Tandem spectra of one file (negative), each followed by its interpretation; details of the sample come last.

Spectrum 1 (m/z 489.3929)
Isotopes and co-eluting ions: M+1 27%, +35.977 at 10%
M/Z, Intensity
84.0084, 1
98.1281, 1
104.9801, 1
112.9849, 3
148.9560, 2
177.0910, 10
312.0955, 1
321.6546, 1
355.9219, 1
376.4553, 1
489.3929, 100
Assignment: Tentative composition C31H53O4-. A better scan would help confirm this. Elutes at 7.3 min. Energy setting: 35.

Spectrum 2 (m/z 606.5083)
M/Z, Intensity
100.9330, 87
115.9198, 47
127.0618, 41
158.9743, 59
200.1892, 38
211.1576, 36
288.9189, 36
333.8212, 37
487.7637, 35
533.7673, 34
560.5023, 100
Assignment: Tentative composition C37H68NO5-. Some main peaks are unassigned, so the spectrum may be mixed. The spectrum may be mixed. Elutes at 7.2 min. Energy setting: 35.

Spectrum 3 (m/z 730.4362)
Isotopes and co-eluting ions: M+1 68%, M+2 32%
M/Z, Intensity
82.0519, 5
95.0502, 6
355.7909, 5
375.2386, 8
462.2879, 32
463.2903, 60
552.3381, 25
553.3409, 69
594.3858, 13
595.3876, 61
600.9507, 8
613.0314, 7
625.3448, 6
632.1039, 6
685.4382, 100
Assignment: Tentative formulas, best first: C37H64NO13- (82% of fragment height). Elutes at 7.2 min. Energy setting: 35.

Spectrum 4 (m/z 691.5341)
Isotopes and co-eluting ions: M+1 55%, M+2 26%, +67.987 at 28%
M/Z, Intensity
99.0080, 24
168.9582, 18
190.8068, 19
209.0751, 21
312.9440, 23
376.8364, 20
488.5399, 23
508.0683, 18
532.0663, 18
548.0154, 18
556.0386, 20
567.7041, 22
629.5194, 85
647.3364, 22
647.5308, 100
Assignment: Likely inorganic or metal-containing ion. A better scan would help confirm this. Elutes at 7.2 min. Energy setting: 35.

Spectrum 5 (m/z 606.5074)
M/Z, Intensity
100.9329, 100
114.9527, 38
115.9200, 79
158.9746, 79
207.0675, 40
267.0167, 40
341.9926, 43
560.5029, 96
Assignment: Tentative composition C37H68NO5-. Some main peaks are unassigned, so the spectrum may be mixed. The spectrum may be mixed. Elutes at 7.2 min. Energy setting: 35.

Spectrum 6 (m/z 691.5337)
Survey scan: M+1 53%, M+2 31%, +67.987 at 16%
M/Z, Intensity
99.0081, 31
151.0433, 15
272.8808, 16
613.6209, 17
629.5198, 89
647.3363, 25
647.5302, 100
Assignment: Likely inorganic or metal-containing ion. Elutes at 7.3 min. Energy setting: 35.

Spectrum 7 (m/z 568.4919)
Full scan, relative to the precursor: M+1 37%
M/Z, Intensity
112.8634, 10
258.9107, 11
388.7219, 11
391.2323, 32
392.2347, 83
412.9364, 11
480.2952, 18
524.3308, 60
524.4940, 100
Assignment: Tentative composition C34H66NO5-. A better scan would help confirm this. Some main peaks are unassigned, so the spectrum may be mixed. Elutes at 7.2 min. Energy setting: 35.

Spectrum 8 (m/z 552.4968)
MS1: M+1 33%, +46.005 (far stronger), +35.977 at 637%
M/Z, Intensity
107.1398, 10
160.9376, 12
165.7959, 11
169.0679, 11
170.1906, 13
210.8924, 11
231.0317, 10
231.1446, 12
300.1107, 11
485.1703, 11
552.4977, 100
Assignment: The ion is C34H66NO4-. This ion alone may not settle the call. Elutes at 7.3 min. Energy setting: 35.

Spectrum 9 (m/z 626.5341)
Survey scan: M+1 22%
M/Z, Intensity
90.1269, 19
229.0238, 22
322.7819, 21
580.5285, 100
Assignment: Tentative composition C37H72NO6-. Elutes at 7.2 min. Energy setting: 35.
Peaks:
  580.5285 C36H70NO4- (loss of CH2O2)

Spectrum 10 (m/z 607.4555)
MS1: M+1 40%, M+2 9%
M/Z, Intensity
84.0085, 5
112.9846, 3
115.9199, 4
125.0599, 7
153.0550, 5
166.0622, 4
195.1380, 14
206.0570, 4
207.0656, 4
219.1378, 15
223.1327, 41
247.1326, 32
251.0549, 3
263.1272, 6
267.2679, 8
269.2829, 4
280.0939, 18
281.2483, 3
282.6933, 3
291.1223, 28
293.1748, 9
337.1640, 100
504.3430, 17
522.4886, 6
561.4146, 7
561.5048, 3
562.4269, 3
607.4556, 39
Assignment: Ion C36H63O7-, likely [M-H]- of C36H64O7; structure open. Elutes at 7.3 min. Energy setting: 35.
Peaks:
  607.4556 C36H63O7- (precursor)
  561.4146 C34H57O6- (loss of C2H6O)
  337.1640 C18H25O6-
  293.1748 C17H25O4-
  291.1223 C16H19O5-
  269.2829 C18H37O-
  267.2679 C18H35O-
  263.1272 C15H19O4-
  247.1326 C15H19O3-
  223.1327 C13H19O3-
  219.1378 C14H19O2-
  207.0656 C11H11O4-
  195.1380 C12H19O2-
  153.0550 C8H9O3-
  125.0599 C7H9O2-

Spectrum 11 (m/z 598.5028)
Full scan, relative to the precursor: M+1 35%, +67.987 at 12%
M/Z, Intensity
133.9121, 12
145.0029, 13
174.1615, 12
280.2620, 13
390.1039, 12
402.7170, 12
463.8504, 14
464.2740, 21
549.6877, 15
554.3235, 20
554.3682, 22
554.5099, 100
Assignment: The ion is C35H68NO6-. A better scan would help confirm this. Elutes at 7.3 min. Energy setting: 35.

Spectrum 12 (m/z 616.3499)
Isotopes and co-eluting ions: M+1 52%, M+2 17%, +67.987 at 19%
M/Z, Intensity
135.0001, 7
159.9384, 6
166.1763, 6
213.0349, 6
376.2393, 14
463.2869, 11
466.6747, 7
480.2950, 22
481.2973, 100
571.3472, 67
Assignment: Tentative formulas, best first: C31H54NO9S- (82% of fragment height). Elutes at 7.3 min. Energy setting: 35.

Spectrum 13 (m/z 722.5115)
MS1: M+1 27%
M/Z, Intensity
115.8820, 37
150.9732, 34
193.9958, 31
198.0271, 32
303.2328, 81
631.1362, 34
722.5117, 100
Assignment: Tentative composition C41H73NO7P-. Elutes at 7.3 min. Energy setting: 35.

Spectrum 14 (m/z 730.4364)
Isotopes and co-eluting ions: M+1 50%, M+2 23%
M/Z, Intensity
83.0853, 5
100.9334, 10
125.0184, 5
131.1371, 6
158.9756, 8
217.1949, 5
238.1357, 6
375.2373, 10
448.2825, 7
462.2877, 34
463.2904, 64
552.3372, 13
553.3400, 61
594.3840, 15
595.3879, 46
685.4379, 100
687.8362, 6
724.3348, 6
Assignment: Tentative formulas, best first: C37H64NO13- (79% of fragment height). Elutes at 7.2 min. Energy setting: 35.

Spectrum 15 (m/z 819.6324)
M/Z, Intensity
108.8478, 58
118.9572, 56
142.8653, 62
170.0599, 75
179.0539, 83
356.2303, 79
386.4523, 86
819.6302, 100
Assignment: The ion is C49H87O9-. A better scan would help confirm this. Some main peaks are unassigned, so the spectrum may be mixed. Elutes at 7.2 min. Energy setting: 35.

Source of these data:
Sample origin: Homo sapiens
Instrument: Obitrap ID-X Tribrid
Clinical group: deceased body donor
Time: 2-10 days (fresh, pre-placement)
Decomposition stage: Fresh
Material: tibial bone
Method: HILIC, negative ESI, metabolomics
Data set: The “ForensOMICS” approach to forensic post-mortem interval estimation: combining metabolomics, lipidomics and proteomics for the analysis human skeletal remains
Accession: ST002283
